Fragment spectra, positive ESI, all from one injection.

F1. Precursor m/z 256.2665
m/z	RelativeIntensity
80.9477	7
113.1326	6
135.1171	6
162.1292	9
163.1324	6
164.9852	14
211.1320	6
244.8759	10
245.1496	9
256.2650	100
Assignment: Ion formula probably C16H34NO+. A better scan would help confirm this. RT = 6.2 min

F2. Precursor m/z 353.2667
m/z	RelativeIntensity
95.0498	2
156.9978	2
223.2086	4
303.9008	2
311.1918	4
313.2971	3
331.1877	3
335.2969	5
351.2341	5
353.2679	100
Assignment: Ion formula probably C19H38NaO4+. This ion alone may not settle the call. RT = 6.4 min

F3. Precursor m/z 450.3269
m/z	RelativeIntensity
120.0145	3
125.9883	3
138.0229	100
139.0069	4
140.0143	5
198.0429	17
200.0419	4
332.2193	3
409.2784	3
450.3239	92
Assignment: Ion formula probably C23H48NO5S+. Estimated probability 0.50. RT = 6.3 min.
Assigned peaks: 450.3239 = C23H48NO5S+ precursor | 198.0429 = C5H12NO5S+ | 139.0069 = C3H7O4S+ | 138.0229 = C3H8NO3S+
Chance of each structure: CCCCCCCCCCCCCCCCN(CC(O)CS(=O)(=O)O)C(=O)CCC as [M+H]+, p=0.10 | CCCCCCCCCCCCCCCC(=O)N(CCCC)CC(O)CS(=O)(=O)O as [M+H]+, p=0.04 | [carboxy(octadecoxysulfonyl)methyl]-trimethylazanium, CCCCCCCCCCCCCCCCCCOS(=O)(=O)C(C(=O)O)[N+](C)(C)C as [M]+, p=0.04 | other, p=0.82

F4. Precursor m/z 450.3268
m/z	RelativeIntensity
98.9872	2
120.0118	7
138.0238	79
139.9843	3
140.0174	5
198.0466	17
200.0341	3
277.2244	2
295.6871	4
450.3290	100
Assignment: Ranked ion formulas (unconfirmed): C23H48NO5S+ 0.37. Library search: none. RT = 6.3 min

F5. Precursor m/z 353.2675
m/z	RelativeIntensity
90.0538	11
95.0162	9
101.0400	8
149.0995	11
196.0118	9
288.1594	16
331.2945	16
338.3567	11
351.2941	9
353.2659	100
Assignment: Ion formula probably C19H38NaO4+. This ion alone may not settle the call. RT = 6.3 min

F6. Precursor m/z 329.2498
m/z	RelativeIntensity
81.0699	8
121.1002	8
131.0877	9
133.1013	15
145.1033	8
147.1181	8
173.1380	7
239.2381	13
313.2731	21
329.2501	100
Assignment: Composition C22H33O2+; not identified further. RT = 6.4 min

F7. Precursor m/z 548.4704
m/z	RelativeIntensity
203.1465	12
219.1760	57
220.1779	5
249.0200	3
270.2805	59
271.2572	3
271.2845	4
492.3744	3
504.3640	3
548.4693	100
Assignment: Ranked ion formulas (unconfirmed): C34H62NO4+ 0.58. Under C34H62NO4+: fragment formulas: 270.2805 C17H36NO+, 219.1760 C15H23O+. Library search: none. RT = 6.2 min

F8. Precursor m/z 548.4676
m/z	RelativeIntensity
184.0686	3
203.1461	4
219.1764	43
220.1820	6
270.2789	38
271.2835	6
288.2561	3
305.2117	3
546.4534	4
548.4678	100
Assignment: Ranked ion formulas (unconfirmed): C34H62NO4+ 0.67. Under C34H62NO4+: fragments: 305.2117 C19H29O3+, 288.2561 C16H34NO3+, 270.2789 C17H36NO+, 219.1764 C15H23O+. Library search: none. RT = 6.2 min

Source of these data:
Sample origin: Mus musculus
Acquired on: Bruker impact HD (Q-TOF)
Sample metadata: material: fetal brain; time: embryonic day 17.5
Study: Maternal and fetal metabolites during MIA (mouse) Streptomycin/control E17.5
Keywords: microbiome, fetomaternal, pregnancy, antibiotics
Accession: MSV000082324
